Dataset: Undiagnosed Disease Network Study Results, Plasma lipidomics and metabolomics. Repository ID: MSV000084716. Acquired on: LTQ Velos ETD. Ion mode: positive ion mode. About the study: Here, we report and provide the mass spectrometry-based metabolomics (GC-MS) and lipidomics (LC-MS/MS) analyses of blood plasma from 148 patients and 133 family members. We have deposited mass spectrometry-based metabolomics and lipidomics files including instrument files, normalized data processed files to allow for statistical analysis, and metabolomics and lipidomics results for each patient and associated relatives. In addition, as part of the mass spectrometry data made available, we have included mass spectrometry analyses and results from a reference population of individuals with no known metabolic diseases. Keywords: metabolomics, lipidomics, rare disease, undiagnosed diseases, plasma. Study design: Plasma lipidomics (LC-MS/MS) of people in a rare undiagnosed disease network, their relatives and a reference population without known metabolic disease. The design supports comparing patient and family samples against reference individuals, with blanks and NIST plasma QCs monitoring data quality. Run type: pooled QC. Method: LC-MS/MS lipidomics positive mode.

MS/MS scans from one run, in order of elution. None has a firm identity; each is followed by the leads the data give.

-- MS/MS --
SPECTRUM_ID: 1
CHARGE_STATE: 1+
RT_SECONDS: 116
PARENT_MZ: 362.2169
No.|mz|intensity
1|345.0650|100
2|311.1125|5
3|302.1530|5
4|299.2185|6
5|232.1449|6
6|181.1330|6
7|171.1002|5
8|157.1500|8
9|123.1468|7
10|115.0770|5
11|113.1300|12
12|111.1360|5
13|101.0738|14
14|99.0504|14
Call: Ion formula C17H32NO7+; adduct and structure open. A better scan would help confirm this. Some main peaks are unassigned, so the spectrum may be mixed.

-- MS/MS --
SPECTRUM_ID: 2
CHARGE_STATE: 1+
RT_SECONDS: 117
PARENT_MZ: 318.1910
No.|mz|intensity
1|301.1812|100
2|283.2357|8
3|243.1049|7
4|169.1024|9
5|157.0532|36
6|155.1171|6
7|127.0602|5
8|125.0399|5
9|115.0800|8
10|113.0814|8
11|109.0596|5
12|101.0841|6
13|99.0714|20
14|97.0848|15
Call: Best ion formula, uncertain: C15H28NO6+. A better scan would help confirm this. Some main peaks are unassigned, so the spectrum may be mixed.

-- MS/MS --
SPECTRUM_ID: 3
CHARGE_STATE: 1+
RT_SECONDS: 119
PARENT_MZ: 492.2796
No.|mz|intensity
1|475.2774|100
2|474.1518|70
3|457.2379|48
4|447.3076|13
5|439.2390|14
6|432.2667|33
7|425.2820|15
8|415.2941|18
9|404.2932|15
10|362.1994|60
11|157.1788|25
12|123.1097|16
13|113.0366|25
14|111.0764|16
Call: Ion formula C23H42NO10+; adduct and structure open. A better scan would help confirm this.

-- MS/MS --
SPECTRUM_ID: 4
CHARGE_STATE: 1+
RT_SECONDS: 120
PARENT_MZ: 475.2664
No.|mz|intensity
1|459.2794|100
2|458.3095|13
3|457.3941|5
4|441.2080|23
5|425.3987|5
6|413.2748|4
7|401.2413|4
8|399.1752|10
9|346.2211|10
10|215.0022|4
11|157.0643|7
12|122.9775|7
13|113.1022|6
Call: Best ion formula, uncertain: C25H40NaO7+. Some main peaks are unassigned, so the spectrum may be mixed.

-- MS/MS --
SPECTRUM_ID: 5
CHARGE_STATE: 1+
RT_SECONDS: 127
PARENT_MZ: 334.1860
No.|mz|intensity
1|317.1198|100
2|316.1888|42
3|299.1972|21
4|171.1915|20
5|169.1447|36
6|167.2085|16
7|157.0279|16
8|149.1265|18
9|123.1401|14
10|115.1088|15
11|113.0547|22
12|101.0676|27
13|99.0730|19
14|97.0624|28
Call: Small ions: 169.1447 C8H17N4+.

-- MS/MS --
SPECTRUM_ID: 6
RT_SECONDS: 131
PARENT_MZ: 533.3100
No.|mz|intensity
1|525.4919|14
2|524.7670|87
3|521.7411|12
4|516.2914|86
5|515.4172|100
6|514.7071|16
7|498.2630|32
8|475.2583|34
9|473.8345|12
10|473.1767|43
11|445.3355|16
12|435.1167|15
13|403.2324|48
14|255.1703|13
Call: Best ion formula, uncertain: C28H46NaO8+. A better scan would help confirm this.

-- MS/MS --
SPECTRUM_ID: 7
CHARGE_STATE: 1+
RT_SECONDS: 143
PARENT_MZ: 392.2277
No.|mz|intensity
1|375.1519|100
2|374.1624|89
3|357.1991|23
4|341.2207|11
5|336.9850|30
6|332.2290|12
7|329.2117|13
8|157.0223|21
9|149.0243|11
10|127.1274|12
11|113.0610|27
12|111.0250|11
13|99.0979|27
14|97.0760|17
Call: Best ion formula, uncertain: C18H34NO8+. A better scan would help confirm this.

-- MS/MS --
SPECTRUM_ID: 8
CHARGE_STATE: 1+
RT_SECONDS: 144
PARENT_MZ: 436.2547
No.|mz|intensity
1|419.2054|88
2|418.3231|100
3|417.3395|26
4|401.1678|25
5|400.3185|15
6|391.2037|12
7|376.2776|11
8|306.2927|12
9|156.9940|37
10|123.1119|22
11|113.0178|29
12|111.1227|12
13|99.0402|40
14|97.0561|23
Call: No annotation.

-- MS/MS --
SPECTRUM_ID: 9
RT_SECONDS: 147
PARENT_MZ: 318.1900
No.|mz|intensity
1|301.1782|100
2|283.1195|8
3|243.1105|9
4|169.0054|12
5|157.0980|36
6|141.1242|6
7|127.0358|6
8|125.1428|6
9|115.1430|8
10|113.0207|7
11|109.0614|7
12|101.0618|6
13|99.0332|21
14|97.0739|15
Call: Ion formula C15H28NO6+; adduct and structure open. A better scan would help confirm this. Some main peaks are unassigned, so the spectrum may be mixed.

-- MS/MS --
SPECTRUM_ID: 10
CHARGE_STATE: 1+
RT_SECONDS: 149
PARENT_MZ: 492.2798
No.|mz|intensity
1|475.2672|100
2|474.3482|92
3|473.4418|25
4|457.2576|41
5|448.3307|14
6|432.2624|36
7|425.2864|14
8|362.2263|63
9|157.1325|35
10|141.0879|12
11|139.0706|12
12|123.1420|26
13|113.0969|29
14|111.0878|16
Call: Ion formula C23H42NO10+; adduct and structure open. A better scan would help confirm this.

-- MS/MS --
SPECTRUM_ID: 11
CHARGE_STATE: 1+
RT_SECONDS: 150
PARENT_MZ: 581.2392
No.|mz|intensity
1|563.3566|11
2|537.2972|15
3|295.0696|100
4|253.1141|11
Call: Best ion formula, uncertain: C33H33N4O6+. A better scan would help confirm this.

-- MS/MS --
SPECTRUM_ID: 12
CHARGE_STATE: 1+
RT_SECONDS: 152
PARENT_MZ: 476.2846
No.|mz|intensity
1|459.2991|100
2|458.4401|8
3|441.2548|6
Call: Best ion formula, uncertain: C23H42NO9+. A better scan would help confirm this. Some main peaks are unassigned, so the spectrum may be mixed.

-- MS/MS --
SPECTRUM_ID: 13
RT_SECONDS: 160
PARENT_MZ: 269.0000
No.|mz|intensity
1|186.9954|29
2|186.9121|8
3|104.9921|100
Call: Best ion formula, uncertain: C10H7Cl2N4O+. A better scan would help confirm this. Some main peaks are unassigned, so the spectrum may be mixed.

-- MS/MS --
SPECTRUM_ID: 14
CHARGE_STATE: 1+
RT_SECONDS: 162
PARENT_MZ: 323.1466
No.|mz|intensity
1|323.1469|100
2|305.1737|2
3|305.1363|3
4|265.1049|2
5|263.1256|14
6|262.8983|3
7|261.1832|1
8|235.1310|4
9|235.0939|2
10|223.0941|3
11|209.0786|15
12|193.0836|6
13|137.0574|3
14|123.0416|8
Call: Ion C15H24NaO6+, likely [M+Na]+ of C15H24O6; structure open. Estimated probability 0.74.
Assigned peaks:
  123.0416: C5H8NaO2+
  137.0574: C6H10NaO2+
  193.0836: C9H14NaO3+
  209.0786: C9H14NaO4+
  223.0941: C10H16NaO4+
  235.0939: C11H16NaO4+ (loss of C4H8O2)
  235.1310: C12H20NaO3+ (loss of C3H4O3)
  263.1256: C13H20NaO4+ (loss of C2H4O2)
  265.1049: C12H18NaO5+ (loss of C3H6O)
  305.1363: C15H22NaO5+ (loss of H2O)
  323.1469: precursor

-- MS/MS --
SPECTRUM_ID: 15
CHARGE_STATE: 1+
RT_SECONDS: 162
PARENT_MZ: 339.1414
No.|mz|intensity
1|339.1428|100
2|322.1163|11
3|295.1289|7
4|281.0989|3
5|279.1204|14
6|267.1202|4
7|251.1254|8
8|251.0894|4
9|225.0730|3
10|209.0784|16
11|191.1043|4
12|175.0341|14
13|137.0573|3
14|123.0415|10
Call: Best ion formula, uncertain: C15H24NaO7+. This spectrum alone may not be enough to confirm it. Estimated probability 0.68.
Assigned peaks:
  123.0415: C5H8NaO2+
  137.0573: C6H10NaO2+
  191.1043: C10H16NaO2+
  209.0784: C9H14NaO4+
  225.0730: C9H14NaO5+
  251.0894: C11H16NaO5+ (loss of C4H8O2)
  251.1254: C12H20NaO4+ (loss of C3H4O3)
  267.1202: C12H20NaO5+ (loss of C3H4O2)
  279.1204: C13H20NaO5+ (loss of C2H4O2)
  281.0989: C12H18NaO6+ (loss of C3H6O)
  339.1428: precursor

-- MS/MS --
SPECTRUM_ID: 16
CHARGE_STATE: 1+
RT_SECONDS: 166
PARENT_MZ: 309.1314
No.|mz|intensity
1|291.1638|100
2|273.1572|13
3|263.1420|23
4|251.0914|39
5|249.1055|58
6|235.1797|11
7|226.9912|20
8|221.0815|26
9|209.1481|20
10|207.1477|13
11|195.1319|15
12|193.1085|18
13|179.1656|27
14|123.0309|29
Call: Best ion formula, uncertain: C14H22NaO6+. A better scan would help confirm this.

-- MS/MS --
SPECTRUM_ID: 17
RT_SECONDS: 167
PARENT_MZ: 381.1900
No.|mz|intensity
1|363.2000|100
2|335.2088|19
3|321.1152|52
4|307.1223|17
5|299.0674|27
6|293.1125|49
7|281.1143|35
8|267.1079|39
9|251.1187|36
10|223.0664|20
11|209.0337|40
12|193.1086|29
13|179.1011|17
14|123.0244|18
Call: Best ion formula, uncertain: C18H30NaO7+. A better scan would help confirm this.

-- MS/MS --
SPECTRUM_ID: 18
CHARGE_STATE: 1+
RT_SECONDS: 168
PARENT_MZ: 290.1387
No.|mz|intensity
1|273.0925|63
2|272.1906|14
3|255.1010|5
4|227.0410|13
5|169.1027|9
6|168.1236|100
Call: Ion formula C16H20NO4+; adduct and structure open. A better scan would help confirm this.

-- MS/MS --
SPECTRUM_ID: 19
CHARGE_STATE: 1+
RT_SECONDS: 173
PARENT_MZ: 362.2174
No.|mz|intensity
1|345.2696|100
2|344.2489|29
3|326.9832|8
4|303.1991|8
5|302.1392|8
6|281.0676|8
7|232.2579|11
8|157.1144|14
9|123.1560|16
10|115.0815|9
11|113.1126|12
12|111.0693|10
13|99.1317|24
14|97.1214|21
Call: Ion formula C17H32NO7+; adduct and structure open. A better scan would help confirm this.

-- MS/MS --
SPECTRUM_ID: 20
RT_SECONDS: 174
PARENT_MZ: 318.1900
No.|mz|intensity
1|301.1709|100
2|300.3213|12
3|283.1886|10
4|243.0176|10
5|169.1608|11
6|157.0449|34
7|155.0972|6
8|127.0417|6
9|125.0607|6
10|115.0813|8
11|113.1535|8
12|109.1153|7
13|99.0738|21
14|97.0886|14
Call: Ion formula C15H28NO6+; adduct and structure open. A better scan would help confirm this. Some main peaks are unassigned, so the spectrum may be mixed.

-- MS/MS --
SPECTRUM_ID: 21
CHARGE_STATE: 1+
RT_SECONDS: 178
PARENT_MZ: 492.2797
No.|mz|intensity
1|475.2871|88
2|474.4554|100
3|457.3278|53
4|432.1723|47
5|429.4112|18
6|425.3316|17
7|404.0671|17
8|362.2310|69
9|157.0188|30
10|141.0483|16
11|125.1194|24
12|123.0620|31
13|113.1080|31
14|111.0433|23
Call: Ion formula C23H42NO10+; adduct and structure open. A better scan would help confirm this.

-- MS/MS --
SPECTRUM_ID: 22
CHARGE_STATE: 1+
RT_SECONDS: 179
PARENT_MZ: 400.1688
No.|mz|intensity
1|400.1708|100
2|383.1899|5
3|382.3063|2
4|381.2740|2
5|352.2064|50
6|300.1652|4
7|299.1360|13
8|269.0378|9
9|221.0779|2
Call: Ion formula C21H26N3O3S+; adduct and structure open. A better scan would help confirm this.

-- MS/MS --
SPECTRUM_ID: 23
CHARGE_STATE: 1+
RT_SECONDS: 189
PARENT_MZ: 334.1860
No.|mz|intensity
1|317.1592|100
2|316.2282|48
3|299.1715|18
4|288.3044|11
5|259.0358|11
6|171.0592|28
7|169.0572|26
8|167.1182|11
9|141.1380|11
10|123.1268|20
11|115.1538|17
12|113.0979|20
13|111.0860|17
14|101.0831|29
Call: Ion formula C15H28NO7+; adduct and structure open. A better scan would help confirm this.

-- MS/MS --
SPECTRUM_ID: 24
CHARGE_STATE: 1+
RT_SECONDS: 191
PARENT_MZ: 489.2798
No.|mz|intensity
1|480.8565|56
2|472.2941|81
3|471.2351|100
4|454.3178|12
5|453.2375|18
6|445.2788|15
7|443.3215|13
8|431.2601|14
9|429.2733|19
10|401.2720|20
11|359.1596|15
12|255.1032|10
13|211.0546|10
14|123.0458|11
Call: Best ion formula, uncertain: C26H42NaO7+. A better scan would help confirm this.

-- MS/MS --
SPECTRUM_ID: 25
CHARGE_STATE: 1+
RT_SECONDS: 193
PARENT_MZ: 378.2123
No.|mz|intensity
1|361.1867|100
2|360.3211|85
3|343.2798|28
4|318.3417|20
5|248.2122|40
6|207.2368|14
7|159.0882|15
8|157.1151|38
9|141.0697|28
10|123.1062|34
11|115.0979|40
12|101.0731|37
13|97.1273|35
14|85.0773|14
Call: Best ion formula, uncertain: C17H32NO8+. A better scan would help confirm this.

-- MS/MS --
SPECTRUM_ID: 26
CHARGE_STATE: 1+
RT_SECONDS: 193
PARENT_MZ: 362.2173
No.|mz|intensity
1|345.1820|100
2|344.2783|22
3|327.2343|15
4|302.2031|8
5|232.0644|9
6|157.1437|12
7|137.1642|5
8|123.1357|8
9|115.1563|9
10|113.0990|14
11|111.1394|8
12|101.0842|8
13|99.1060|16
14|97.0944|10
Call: Ion formula C17H32NO7+; adduct and structure open. A better scan would help confirm this. Some main peaks are unassigned, so the spectrum may be mixed.

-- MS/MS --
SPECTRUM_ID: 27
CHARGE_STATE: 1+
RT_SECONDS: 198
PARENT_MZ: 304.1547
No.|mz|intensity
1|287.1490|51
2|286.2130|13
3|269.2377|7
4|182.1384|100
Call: Best ion formula, uncertain: C17H22NO4+. A better scan would help confirm this.

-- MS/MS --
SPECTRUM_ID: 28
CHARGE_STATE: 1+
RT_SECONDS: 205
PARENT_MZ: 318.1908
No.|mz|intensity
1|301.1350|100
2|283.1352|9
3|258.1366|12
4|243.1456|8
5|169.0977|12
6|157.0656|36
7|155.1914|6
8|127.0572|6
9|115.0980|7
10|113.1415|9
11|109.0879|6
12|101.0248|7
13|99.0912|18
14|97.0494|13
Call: Ion formula C15H28NO6+; adduct and structure open. A better scan would help confirm this.

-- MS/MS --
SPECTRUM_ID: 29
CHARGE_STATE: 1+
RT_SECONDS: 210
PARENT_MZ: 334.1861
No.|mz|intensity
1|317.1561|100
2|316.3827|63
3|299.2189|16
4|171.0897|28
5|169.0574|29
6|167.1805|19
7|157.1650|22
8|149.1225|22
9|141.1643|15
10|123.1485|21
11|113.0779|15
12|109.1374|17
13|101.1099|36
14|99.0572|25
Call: Ion formula C15H28NO7+; adduct and structure open. A better scan would help confirm this.
